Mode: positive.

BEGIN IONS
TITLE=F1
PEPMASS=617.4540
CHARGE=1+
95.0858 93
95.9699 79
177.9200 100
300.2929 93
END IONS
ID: Ion formula probably C34H66O7P+. A better scan would help confirm this. Observed at 1231 s.

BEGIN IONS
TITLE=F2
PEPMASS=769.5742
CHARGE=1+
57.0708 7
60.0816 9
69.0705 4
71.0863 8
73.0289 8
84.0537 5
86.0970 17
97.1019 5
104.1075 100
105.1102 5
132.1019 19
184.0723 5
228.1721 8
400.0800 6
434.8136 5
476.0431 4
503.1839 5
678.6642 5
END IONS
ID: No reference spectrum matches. No confident formula. Fragments with one fitting formula: 104.1075 C5H14NO+, 86.0970 C5H12N+, 71.0863 C5H11+. Observed at 1242 s.

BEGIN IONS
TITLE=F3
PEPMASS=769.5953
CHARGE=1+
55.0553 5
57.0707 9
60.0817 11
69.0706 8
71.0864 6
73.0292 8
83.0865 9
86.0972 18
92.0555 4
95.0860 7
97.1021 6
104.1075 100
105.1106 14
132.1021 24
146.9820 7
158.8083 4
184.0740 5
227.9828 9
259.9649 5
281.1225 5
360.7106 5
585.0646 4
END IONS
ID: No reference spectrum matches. No confident formula. Fragments with one fitting formula: 132.1021 C6H14NO2+, 104.1075 C5H14NO+, 86.0972 C5H12N+. Observed at 1238 s.

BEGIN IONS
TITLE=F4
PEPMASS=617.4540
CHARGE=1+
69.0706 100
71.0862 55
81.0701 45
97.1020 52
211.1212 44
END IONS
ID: Tentatively the lipid PA 31:0 (C34H67O8P, [M+H-H2O]+). A better scan would help confirm this. (p = 0.67). Observed at 1220 s.

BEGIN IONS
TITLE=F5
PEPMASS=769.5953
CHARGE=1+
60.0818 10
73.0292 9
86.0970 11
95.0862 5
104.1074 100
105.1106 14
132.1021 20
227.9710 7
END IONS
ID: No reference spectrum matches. No confident formula. Fragments with one fitting formula: 132.1021 C6H14NO2+, 104.1074 C5H14NO+, 86.0970 C5H12N+. Observed at 1234 s.

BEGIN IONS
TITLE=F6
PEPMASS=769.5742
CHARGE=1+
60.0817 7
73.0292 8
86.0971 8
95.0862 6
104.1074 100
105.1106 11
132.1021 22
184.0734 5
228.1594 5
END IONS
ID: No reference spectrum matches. No confident formula. Fragments with one fitting formula: 132.1021 C6H14NO2+, 104.1074 C5H14NO+, 73.0292 C3H5O2+. Observed at 1229 s.

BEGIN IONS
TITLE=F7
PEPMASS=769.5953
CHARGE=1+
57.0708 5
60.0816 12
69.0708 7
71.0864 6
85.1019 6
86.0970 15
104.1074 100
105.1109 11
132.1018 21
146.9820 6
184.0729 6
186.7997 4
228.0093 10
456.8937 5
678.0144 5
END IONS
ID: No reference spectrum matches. No confident formula. Fragments with one fitting formula: 104.1074 C5H14NO+, 86.0970 C5H12N+, 85.1019 C6H13+. Observed at 1246 s.

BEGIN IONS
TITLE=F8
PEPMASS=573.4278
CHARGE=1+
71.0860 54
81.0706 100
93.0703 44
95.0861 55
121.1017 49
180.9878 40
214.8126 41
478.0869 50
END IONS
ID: Ion C37H58NaO3+, likely [M+Na]+ of C37H58O3; structure open. A better scan would help confirm this. (p = 0.76). Observed at 1213 s.

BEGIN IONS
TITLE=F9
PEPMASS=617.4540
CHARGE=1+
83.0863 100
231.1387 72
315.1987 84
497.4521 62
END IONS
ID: Tentatively the lipid PA 31:0 (C34H67O8P, [M+H-H2O]+). A better scan would help confirm this. (p = 0.67). Observed at 1224 s.

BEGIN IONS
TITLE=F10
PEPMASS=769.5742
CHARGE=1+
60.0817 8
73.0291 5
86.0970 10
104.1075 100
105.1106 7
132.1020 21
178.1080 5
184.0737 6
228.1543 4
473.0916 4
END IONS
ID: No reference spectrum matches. No confident formula. Fragments with one fitting formula: 132.1020 C6H14NO2+, 104.1075 C5H14NO+, 86.0970 C5H12N+. Observed at 1233 s.

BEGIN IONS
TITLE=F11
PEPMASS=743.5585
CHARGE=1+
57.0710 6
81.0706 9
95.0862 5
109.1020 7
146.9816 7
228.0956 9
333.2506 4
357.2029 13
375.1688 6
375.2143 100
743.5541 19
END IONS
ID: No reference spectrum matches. No confident formula. Fragments with one fitting formula: 109.1020 C8H13+, 81.0706 C6H9+. Observed at 1241 s.

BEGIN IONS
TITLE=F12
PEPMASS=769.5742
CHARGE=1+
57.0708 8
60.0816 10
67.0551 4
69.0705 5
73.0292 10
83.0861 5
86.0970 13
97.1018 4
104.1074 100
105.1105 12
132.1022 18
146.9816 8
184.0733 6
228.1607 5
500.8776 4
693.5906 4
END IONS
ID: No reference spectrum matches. No confident formula. Fragments with one fitting formula: 132.1022 C6H14NO2+, 104.1074 C5H14NO+, 86.0970 C5H12N+. Observed at 1238 s.

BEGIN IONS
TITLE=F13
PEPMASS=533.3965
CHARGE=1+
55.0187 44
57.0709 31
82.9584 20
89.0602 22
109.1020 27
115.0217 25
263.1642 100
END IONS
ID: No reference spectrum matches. No confident formula. Fragments with one fitting formula: 109.1020 C8H13+, 89.0602 C4H9O2+. Observed at 1226 s.

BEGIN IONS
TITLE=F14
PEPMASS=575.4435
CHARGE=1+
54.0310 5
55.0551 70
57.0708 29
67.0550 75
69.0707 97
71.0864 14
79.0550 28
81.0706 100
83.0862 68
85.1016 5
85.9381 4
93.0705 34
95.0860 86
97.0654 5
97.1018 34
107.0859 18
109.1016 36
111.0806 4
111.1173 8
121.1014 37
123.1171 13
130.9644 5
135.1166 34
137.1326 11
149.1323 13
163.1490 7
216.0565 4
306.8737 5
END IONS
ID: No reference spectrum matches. No confident formula. Fragments with one fitting formula: 95.0860 C7H11+, 83.0862 C6H11+, 81.0706 C6H9+. Observed at 1243 s.

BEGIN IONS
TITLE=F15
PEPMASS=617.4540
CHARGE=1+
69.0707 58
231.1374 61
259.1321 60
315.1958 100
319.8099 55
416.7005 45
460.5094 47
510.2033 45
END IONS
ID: Ion formula probably C34H66O7P+. A better scan would help confirm this. Observed at 1227 s.

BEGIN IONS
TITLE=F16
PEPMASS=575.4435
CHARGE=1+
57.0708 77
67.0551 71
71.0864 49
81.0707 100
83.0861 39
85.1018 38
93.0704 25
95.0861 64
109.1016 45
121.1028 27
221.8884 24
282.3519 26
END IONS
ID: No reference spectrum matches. No confident formula. Fragments with one fitting formula: 109.1016 C8H13+, 95.0861 C7H11+, 83.0861 C6H11+. Observed at 1223 s.

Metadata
Source: Homo sapiens
MS platform: Q Exactive Plus
Material: blood plasma
Extract: MTBE/methanol
Title: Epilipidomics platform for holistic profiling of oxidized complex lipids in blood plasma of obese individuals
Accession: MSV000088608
